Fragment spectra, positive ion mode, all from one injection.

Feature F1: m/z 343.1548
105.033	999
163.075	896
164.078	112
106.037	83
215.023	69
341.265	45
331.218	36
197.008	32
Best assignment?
[M+H]+ of C20H22O5; best candidate, uncertain: Di(propylene glycol) dibenzoate, CC(COCC(C)OC(=O)c1ccccc1)OC(=O)c1ccccc1. Class: Benzene and substituted derivatives. RT = 0.1 min.
Possible structures for C20H22O5 [M+H]+ (probability): Di(propylene glycol) dibenzoate, CC(COCC(C)OC(=O)c1ccccc1)OC(=O)c1ccccc1: 60%; 2-(2-benzoyloxypropoxy)propyl benzoate, CC(COC(=O)c1ccccc1)OCC(C)OC(=O)c1ccccc1: 11%; 3-(3-benzoyloxypropoxy)propyl benzoate, O=C(OCCCOCCCOC(=O)c1ccccc1)c1ccccc1: 10%; 2-(1-benzoyloxypropan-2-yloxy)propyl benzoate, CC(COC(=O)c1ccccc1)OC(C)COC(=O)c1ccccc1: 9%; none of these: 10%
Assigned peaks: 105.033: C7H5O+; 163.075: C10H11O2+

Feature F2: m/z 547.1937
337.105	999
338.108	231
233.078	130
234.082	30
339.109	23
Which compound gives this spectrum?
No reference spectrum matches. Formula candidates: C26H31N2O11+ 0.10. RT = 0.1 min

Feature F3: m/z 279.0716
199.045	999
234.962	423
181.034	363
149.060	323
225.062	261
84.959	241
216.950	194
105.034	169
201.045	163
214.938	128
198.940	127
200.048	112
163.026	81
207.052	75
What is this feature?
Reads as metal adduct ion. RT = 0.2 min

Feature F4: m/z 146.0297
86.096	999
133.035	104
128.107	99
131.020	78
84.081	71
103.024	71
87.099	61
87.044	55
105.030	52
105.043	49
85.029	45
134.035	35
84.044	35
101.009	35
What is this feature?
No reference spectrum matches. No confident formula. RT = 0.2 min

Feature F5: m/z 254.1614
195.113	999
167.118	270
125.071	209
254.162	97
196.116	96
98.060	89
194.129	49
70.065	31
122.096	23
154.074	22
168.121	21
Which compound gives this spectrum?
[M+H]+ of C11H19N5O2; a weak lead is Verpacamide A, NC(N)=NCCCC1NC(=O)C2CCCN2C1=O or something close to it. Class: Carboxylic acids and derivatives. RT = 0.4 min.
Possible structures for C11H19N5O2 [M+H]+ (probability): Verpacamide A, NC(N)=NCCCC1NC(=O)C2CCCN2C1=O: 59%; none of these: 41%
Assigned peaks: 98.060: C5H8NO+; 125.071: C6H9N2O+; 167.118: C9H15N2O+; 194.129: C10H16N3O+; 195.113: C10H15N2O2+; 254.162: C11H20N5O2+ (precursor)

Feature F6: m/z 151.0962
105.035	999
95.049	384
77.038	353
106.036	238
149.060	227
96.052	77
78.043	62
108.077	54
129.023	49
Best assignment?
Ion formula C6H15O4+; adduct and structure open. Some main peaks are unassigned, so the spectrum may be mixed. RT = 0.5 min

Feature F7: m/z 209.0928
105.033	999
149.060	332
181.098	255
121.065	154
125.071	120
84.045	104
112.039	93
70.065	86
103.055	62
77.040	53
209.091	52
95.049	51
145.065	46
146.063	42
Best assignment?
Ion formula probably C10H13N2O3+. RT = 0.6 min.
Possible structures for C10H12N2O3 [M+H]+ (probability): CN(CCOC(=O)c1ccccc1)N=O (in silico): 12%; none of these: 88%
Assigned peaks: 70.065: C4H8N+; 77.040: C6H5+; 84.045: C4H6NO+; 95.049: C6H7O+; 103.055: C8H7+; 105.033: C7H5O+; 112.039: C5H6NO2+; 121.065: C8H9O+; 125.071: C6H9N2O+; 149.060: C9H9O2+; 181.098: C9H13N2O2+; 209.091: C10H13N2O3+ (precursor)

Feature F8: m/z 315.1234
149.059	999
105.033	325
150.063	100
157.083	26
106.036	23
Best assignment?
[M+H]+ of C18H18O5; best candidate, uncertain: Diethylene glycol dibenzoate, O=C(OCCOCCOC(=O)c1ccccc1)c1ccccc1. RT = 0.6 min.
Possible structures for C18H18O5 [M+H]+ (probability): Diethylene glycol dibenzoate, O=C(OCCOCCOC(=O)c1ccccc1)c1ccccc1: 56%; none of these: 44%
Assigned peaks: 105.033: C7H5O+; 149.059: C9H9O2+

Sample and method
Organism or sample type: Homo sapiens
Mass spectrometer: maXis
Preparation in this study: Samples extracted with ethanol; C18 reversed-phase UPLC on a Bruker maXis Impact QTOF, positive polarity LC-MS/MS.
Material: feces
Clinical group: healthy late preterm infant
Method: C18 RP-UPLC maXis Impact positive mode
Repository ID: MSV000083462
